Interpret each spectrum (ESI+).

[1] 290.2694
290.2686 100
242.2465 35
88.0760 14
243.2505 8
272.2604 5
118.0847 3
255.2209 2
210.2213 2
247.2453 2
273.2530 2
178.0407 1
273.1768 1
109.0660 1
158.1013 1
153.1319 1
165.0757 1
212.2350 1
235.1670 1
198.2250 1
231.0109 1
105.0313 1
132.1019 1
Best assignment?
Composition C16H36NO3+; not identified further. A better scan would help confirm this. Eluted at 3.9 min.

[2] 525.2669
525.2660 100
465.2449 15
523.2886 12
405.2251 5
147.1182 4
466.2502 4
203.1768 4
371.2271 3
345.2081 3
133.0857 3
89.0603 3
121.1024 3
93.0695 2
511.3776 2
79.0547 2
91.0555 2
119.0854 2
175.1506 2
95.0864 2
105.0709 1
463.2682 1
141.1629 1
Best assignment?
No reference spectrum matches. Formula: undetermined. Mass differences fit C2H4O2 to 465.2449. By mass alone: 133.0857 C6H13O3+, 119.0854 C9H11+, 93.0695 C7H9+, 79.0547 C6H7+. Eluted at 4.0 min.

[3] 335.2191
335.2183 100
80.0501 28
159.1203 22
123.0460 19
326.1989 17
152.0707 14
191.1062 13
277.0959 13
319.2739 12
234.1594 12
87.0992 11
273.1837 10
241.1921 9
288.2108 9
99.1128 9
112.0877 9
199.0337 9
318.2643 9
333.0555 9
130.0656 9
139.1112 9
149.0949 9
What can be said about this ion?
Tentative composition C18H32NaO4+. A better scan would help confirm this. Eluted at 3.8 min.

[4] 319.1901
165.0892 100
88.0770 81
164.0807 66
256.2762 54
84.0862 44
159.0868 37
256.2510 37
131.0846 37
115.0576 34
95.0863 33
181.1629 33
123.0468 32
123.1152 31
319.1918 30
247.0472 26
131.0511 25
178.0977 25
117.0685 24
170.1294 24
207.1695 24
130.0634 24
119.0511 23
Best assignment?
Tentative composition C19H27O4+. Eluted at 3.9 min.

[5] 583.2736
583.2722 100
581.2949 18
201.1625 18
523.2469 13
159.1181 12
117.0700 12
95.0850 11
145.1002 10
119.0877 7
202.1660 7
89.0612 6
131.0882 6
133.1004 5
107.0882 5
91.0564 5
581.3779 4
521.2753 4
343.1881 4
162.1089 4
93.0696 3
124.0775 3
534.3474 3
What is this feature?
Tentative composition C29H43O12+. Eluted at 3.8 min.

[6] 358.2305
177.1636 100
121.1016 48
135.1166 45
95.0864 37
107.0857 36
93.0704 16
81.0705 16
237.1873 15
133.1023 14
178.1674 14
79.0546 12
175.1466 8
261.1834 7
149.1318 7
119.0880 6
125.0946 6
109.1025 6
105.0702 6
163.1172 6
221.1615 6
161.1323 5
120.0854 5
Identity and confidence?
Tentative composition C19H33O6+. What was isolated is the M+1 isotope of that ion. Eluted at 3.9 min.

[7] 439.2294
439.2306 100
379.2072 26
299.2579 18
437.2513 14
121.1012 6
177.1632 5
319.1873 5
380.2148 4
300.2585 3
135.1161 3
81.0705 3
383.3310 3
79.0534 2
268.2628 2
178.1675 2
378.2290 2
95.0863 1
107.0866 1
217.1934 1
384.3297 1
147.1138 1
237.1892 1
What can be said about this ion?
Likely formula C21H36O8 ([M+Na]+, ion C21H36NaO8+). Eluted at 3.9 min.

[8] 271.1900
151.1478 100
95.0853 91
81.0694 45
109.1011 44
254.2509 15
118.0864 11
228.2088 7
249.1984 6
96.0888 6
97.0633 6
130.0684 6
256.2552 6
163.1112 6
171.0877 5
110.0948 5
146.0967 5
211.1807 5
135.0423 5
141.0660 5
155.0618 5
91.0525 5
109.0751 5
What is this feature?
Likely formula C15H26O4 ([M+H]+, ion C15H27O4+). A better scan would help confirm this. Eluted at 3.9 min.
Peak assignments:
- 151.1478 = C11H19+
- 109.1011 = C8H13+
- 95.0853 = C7H11+
- 81.0694 = C6H9+

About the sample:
Species: Homo sapiens
MS platform: maXis
Material: feces (swab extract)
Method: RP C18 LC-MS/MS positive, maXis qTOF
Extract: 90% ethanol
Data set: AMG 500 antibiotics 09222016
Keywords: Fecal, American Gut, antibiotic
